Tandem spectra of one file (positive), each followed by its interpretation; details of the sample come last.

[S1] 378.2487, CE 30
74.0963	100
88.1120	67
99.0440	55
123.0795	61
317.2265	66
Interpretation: Best ion formula, uncertain: C18H36NO7+. (p = 0.85) The spectrum may be mixed. Observed at 17.7 min.
Annotated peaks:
- 74.0963: C4H12N+
- 88.1120: C5H14N+
- 99.0440: C5H7O2+
- 123.0795: C8H11O+

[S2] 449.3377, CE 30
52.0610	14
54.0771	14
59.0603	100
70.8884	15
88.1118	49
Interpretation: Tentative formulas, best first: C26H45N2O4+, score 0.59. Top candidate: [M+H]+ of C26H44N2O4. Under C26H45N2O4+: main product ions: 88.1118 C5H14N+, 59.0603 C2H7N2+. The spectrum may be mixed. Observed at 17.6 min.

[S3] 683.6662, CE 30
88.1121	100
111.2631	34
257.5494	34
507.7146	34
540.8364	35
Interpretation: Best ion formula, uncertain: C42H87N2O4+. This scan alone may not settle the call. Much of the strong signal is not assigned to this ion. The spectrum may be mixed. Observed at 17.6 min.

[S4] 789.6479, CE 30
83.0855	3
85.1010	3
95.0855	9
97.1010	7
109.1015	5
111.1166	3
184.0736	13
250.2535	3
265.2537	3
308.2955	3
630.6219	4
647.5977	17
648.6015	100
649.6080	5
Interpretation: Best ion formula, uncertain: C44H90N2O7P+. The spectrum may be mixed. Observed at 17.7 min.

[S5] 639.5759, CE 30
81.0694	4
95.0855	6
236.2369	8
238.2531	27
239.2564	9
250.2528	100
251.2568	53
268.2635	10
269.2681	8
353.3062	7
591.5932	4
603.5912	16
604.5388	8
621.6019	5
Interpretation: Best ion formula, uncertain: C39H76NO5+. What was isolated is the M+1 isotope of that ion. (p = 0.82) The spectrum may be mixed. Observed at 17.6 min.

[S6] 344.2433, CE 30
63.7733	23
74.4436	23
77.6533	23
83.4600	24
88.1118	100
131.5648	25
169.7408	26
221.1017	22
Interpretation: Best ion formula, uncertain: C18H34NO5+. This scan alone may not settle the call. Much of the strong signal is not assigned to this ion. The spectrum may be mixed. Observed at 17.6 min.

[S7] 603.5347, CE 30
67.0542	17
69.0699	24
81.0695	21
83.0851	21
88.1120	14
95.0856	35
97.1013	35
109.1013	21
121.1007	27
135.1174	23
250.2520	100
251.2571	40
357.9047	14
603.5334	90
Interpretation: Best ion formula, uncertain: C39H71O4+. This spectrum alone may not be enough to confirm it. (p = 0.72). Observed at 17.6 min.
Annotated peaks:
- 67.0542: C5H7+
- 69.0699: C5H9+
- 81.0695: C6H9+
- 83.0851: C6H11+
- 95.0856: C7H11+
- 97.1013: C7H13+
- 109.1013: C8H13+
- 121.1007: C9H13+
- 135.1174: C10H15+
- 603.5334: precursor

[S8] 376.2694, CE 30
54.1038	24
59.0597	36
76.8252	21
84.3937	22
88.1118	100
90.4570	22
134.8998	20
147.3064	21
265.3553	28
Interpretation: Best ion formula, uncertain: C19H38NO6+. This scan alone may not settle the call. Much of the strong signal is not assigned to this ion. The spectrum may be mixed. Observed at 17.6 min.

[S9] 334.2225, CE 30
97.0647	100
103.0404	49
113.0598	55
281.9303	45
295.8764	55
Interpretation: The ion is C16H32NO6+. This scan alone may not settle the call. (p = 0.93) The spectrum may be mixed. Observed at 17.6 min.
Annotated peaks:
- 97.0647: C6H9O+
- 113.0598: C6H9O2+

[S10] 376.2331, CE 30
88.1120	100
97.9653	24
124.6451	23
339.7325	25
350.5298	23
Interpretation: Best ion formula, uncertain: C18H34NO7+. This scan alone may not settle the call. (p = 0.83). Observed at 17.6 min.
Annotated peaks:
- 88.1120: C5H14N+

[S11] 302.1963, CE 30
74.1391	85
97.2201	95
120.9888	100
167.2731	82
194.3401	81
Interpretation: Best ion formula, uncertain: C15H28NO5+. This scan alone may not settle the call. Much of the strong signal is not assigned to this ion. Observed at 17.6 min.

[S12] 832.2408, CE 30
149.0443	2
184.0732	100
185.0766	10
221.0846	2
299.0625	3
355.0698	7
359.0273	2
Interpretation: Reads as siloxane background ion. This scan alone may not settle the call. (p = 0.93) The spectrum may be mixed. Observed at 17.6 min.

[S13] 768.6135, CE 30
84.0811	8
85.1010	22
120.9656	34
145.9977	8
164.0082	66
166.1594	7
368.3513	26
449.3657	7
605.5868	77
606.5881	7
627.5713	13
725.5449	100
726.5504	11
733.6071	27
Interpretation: Low-mass fragments fit 85.1010 C6H13+, 84.0811 C5H10N+. The spectrum may be mixed. Observed at 17.6 min.

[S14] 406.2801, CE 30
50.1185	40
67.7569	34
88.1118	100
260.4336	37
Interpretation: Best ion formula, uncertain: C20H40NO7+. This scan alone may not settle the call. Much of the strong signal is not assigned to this ion. The spectrum may be mixed. Observed at 17.6 min.

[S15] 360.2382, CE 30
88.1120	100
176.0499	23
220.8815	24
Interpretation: Best ion formula, uncertain: C18H34NO6+. This scan alone may not settle the call. (p = 0.88) The spectrum may be mixed. Observed at 17.6 min.
Annotated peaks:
- 88.1120: C5H14N+

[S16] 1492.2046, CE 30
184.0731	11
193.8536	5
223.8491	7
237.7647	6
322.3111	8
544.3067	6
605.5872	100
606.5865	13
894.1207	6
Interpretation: Best ion formula, uncertain: C84H169N2O14P2+. This ion alone may not settle the call. Much of the strong signal is not assigned to this ion. Observed at 17.6 min.

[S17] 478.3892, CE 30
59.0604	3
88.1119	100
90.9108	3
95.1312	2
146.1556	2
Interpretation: Best ion formula, uncertain: C29H52NO4+. Class: Steroids and steroid derivatives. (p = 0.86). Observed at 17.6 min.
Annotated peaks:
- 88.1119: C5H14N+

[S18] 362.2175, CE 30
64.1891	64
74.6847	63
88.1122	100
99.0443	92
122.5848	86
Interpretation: Best ion formula, uncertain: C17H32NO7+. This scan alone may not settle the call. Much of the strong signal is not assigned to this ion. Observed at 17.6 min.

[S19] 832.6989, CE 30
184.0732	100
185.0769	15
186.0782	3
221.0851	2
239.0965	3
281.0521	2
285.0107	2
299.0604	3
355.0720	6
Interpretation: Reads as siloxane background ion. This scan alone may not settle the call. (p = 0.93) The spectrum may be mixed. Observed at 17.7 min.

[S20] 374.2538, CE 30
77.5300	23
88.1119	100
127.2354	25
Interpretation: Best ion formula, uncertain: C19H36NO6+. This scan alone may not settle the call. (p = 0.88) The spectrum may be mixed. Observed at 17.6 min.
Annotated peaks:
- 88.1119: C5H14N+

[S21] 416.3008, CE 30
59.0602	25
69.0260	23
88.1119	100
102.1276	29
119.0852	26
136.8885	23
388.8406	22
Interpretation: Low-mass fragments fit 119.0852 C9H11+, 102.1276 C6H16N+, 88.1119 C5H14N+, 59.0602 C2H7N2+. The spectrum may be mixed. Observed at 17.7 min.

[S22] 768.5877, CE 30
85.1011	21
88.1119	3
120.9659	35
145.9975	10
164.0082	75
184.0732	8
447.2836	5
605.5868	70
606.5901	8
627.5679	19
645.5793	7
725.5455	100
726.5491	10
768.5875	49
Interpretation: Best ion formula, uncertain: C42H84NNaO7P+. (p = 0.88). Observed at 17.7 min.
Annotated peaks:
- 85.1011: C6H13+
- 145.9975: C2H6NNaO3P+
- 164.0082: C2H8NNaO4P+
- 447.2836: C21H45NaO6P+
- 605.5868: C40H77O3+
- 627.5679: C40H76NaO3+
- 645.5793: C40H78NaO4+
- 725.5455: C40H79NaO7P+ (loss of C2H5N)
- 768.5875: precursor

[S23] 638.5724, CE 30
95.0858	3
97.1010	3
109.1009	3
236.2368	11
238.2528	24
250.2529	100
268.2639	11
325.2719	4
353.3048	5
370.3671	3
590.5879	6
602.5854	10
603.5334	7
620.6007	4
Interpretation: Best ion formula, uncertain: C39H76NO5+. (p = 0.84) The spectrum may be mixed. Observed at 17.6 min.
Annotated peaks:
- 236.2368: C16H30N+
- 238.2528: C16H32N+
- 250.2529: C17H32N+
- 268.2639: C17H34NO+
- 353.3048: C22H41O3+
- 603.5334: C39H71O4+ (loss of H2O + NH3)

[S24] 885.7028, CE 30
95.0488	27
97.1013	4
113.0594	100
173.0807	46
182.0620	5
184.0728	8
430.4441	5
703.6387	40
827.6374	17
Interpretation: Ion C48H99N2NaO8P+, likely [M+Na]+ of C48H99N2O8P; structure open. This scan alone may not settle the call. (p = 0.76). Observed at 17.6 min.
Annotated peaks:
- 95.0488: C6H7O+
- 97.1013: C7H13+
- 113.0594: C6H9O2+

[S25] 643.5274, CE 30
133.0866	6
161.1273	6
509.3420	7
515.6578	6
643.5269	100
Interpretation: Best ion formula, uncertain: C39H72NaO5+. This ion alone may not settle the call. Observed at 17.6 min.

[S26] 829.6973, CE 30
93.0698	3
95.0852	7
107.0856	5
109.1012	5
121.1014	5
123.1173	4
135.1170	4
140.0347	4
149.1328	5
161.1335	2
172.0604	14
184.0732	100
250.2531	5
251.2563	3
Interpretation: Low-mass fragments fit 172.0604 C7H10NO4+, 109.1012 C8H13+, 95.0852 C7H11+. Observed at 17.7 min.

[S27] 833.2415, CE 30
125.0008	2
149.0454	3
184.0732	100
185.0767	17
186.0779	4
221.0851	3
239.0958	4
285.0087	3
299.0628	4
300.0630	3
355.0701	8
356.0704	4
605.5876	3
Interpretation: Reads as siloxane background ion. This scan alone may not settle the call. (p = 0.93) The spectrum may be mixed. Observed at 17.6 min.

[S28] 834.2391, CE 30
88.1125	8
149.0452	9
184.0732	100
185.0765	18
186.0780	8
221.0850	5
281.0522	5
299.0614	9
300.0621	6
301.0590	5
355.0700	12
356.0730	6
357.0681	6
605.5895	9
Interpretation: Reads as siloxane background ion. This scan alone may not settle the call. (p = 0.93) The spectrum may be mixed. Observed at 17.6 min.

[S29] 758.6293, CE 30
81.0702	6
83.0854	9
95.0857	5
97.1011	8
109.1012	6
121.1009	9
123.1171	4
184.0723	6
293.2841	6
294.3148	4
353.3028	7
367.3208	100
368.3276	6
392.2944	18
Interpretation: Tentative formulas, best first: C47H84NO6+, score 0.88. Top candidate: [M+NH4]+ of C47H80O6. Under C47H84NO6+: peaks explained: 392.2944 C27H38NO+, 367.3208 C23H43O3+, 294.3148 C20H40N+, 293.2841 C20H37O+, 123.1171 C9H15+, 121.1009 C9H13+, 109.1012 C8H13+, 97.1011 C7H13+, 95.0857 C7H11+, 83.0854 C6H11+, 81.0702 C6H9+. The spectrum may be mixed. Observed at 17.7 min.

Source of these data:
Acquired on: Thermo Orbitrap ID-X Tribrid
Run type: pooled QC
Method: positive mode lipidomics, C18
Sample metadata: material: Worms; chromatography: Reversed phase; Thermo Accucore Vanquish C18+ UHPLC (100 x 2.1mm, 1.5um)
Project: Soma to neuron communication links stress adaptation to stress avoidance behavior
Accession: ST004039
